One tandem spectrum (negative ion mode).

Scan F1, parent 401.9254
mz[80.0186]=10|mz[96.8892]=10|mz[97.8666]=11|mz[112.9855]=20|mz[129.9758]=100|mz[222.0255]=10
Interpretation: Reads as inorganic or metal-containing ion. RT = 6.3 min Energy setting: 30.

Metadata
Organism: Helicoverpa armigera
Instrument: Thermo Fusion Tribrid Orbitrap
Medium: artificial diet
Material: whole larvae
Method: negative mode
Time: mid response (12-24 h)
Treatment: artificial diet (control)
This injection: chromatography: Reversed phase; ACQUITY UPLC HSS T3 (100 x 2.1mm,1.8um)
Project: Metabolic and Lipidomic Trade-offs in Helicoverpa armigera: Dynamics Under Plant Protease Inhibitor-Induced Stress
